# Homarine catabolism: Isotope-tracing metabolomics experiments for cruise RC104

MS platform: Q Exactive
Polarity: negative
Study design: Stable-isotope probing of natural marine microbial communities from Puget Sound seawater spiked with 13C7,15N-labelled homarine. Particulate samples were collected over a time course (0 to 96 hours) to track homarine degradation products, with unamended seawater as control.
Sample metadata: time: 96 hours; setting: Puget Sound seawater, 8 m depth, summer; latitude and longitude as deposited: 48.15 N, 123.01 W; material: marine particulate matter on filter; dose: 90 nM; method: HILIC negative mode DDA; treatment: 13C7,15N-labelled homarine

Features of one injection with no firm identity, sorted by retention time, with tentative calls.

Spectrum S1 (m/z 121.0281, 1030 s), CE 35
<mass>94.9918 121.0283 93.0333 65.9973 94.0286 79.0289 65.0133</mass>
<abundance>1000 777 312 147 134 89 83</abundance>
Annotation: Mass differences fit CO to 93.0333. By mass alone: 79.0289 C4H3N2-. The spectrum may be mixed.

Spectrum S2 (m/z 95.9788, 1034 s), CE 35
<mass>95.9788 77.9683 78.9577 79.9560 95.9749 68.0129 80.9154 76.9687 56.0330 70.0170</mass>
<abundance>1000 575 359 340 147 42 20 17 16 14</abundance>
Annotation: Likely inorganic or metal-containing ion.

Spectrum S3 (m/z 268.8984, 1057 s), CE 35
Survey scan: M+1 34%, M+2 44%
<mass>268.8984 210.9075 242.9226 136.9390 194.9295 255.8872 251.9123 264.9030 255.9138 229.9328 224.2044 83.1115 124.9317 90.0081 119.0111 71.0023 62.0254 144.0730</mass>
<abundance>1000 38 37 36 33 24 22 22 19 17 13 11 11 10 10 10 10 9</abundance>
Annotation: Likely inorganic or metal-containing ion.

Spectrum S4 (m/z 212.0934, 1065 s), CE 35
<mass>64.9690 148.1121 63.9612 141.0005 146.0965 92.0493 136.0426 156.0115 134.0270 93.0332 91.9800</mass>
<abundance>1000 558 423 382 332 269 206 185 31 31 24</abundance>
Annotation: By mass alone: 148.1121 C10H14N-, 146.0965 C10H12N-, 92.0493 C6H6N-. The spectrum may be mixed.

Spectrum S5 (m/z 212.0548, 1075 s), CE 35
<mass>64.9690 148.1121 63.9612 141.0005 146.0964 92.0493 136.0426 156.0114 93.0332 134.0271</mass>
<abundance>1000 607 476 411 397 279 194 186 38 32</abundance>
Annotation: Best ion formula, uncertain: C9H10NO5-. The call may need more than this one scan. The spectrum may be mixed.

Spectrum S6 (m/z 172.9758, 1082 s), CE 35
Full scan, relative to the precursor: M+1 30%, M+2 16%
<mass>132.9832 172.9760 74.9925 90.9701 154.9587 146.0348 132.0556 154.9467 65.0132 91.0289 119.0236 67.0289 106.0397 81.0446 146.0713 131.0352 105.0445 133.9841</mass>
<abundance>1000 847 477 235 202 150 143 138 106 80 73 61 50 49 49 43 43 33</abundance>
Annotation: Unknown.

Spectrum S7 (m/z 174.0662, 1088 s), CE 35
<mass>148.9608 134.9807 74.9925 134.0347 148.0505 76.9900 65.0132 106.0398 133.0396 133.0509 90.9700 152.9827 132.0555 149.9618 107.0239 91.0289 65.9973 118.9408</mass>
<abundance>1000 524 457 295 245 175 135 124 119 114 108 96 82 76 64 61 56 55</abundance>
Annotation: By mass alone: 106.0398 C5H4N3-, 91.0289 C5H3N2-.

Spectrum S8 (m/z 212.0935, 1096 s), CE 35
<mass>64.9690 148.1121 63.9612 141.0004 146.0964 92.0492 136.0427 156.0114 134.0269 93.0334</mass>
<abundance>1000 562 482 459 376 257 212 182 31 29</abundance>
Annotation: By mass alone: 148.1121 C10H14N-, 146.0964 C10H12N-, 92.0492 C6H6N-. The spectrum may be mixed.

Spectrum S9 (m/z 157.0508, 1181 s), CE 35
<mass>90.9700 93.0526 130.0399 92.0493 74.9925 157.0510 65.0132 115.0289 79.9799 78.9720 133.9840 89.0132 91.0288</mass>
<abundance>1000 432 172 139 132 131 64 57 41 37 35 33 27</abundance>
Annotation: Best ion formula, uncertain: C7H9O4-. Another ion of the same compound would help confirm this. Much of the strong signal is not assigned to this ion. The spectrum may be mixed.

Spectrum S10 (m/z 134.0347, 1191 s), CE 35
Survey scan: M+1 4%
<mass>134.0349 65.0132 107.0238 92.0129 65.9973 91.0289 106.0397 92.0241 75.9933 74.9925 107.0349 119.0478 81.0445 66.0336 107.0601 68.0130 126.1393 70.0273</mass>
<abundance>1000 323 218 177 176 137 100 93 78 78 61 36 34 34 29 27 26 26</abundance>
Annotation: Mass differences fit HCN to 107.0238, CO to 106.0397, C2H2O to 92.0241, HNCO to 91.0289. By mass alone: 106.0397 C5H4N3-, 92.0241 C4H2N3-, 91.0289 C5H3N2-, 66.0336 C4H4N-.

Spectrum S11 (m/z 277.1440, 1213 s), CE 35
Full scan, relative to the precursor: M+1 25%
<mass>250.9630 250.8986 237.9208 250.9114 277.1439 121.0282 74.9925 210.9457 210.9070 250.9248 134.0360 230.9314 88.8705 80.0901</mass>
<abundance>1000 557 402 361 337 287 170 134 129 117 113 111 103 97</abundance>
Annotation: C16H21O4-; most likely C16H22O4 as [M-H]-. No structure assigned. Much of the strong signal is not assigned to this ion.

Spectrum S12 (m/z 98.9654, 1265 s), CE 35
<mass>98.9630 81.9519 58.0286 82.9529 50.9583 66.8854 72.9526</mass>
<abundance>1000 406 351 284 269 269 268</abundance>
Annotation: Likely inorganic or metal-containing ion. The spectrum may be mixed.

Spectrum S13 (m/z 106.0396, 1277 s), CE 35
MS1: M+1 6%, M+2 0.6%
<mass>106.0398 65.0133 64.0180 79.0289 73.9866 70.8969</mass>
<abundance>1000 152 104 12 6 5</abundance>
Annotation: By mass alone: 79.0289 C4H3N2-, 64.0180 C4H2N-.

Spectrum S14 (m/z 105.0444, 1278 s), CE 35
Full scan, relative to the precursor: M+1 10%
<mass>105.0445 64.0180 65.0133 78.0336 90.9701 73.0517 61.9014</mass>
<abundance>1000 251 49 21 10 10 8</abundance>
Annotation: By mass alone: 78.0336 C5H4N-, 64.0180 C4H2N-.

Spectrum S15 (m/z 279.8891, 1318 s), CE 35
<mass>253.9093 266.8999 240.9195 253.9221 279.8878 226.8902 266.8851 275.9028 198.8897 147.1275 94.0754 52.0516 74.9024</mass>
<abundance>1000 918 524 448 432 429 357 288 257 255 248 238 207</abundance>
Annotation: Likely inorganic or metal-containing ion.

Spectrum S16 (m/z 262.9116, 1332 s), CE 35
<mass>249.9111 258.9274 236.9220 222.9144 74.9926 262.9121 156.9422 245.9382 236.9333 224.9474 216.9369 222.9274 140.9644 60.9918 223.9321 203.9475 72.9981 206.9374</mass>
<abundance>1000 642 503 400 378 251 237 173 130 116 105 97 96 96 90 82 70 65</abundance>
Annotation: Likely inorganic or metal-containing ion.

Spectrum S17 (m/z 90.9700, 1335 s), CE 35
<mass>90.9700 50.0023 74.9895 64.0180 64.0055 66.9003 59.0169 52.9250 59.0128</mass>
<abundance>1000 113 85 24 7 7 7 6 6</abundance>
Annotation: Unknown.

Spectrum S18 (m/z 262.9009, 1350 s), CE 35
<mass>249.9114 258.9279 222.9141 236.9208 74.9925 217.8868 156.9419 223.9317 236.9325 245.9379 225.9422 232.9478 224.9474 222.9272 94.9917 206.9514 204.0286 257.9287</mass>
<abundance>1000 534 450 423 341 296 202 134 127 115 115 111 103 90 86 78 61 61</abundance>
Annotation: Likely inorganic or metal-containing ion.

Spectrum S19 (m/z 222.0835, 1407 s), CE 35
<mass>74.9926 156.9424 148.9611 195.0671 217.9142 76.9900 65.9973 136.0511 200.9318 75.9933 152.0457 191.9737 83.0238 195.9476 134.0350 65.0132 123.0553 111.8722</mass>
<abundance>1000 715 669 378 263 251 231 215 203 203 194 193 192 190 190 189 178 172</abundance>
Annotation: By mass alone: 123.0553 C6H7N2O-, 83.0238 C3H3N2O-.

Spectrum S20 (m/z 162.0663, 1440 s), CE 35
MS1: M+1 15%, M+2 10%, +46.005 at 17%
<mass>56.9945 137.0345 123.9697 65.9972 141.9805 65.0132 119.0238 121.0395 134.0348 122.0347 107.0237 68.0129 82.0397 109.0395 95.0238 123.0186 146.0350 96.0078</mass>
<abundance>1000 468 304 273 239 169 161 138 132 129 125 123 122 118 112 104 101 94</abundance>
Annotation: Mass differences fit C2H4 to 134.0348. By mass alone: 109.0395 C5H5N2O-, 95.0238 C4H3N2O-, 82.0397 C3H4N3-, 68.0129 C3H2NO-.

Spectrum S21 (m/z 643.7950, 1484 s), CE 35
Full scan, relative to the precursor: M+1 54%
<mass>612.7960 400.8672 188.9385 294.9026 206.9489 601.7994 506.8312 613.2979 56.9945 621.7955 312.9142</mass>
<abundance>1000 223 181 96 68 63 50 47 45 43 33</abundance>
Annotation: Likely inorganic or metal-containing ion.

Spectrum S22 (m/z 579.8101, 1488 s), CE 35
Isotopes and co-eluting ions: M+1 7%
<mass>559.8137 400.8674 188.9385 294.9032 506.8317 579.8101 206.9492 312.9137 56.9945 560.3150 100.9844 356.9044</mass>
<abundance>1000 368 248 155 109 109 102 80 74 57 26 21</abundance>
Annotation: Likely inorganic or metal-containing ion.

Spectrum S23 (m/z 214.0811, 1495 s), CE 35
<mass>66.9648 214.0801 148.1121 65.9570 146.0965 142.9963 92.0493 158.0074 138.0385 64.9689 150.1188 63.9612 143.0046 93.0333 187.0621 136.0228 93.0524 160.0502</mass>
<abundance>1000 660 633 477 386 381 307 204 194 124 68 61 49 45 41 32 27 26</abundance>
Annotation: By mass alone: 142.9963 C5H3O5-. The spectrum may be mixed.

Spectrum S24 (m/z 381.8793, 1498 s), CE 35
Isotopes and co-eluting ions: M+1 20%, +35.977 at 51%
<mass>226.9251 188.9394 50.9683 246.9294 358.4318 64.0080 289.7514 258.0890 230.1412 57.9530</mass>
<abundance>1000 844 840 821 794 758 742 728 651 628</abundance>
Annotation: Likely inorganic or metal-containing ion.
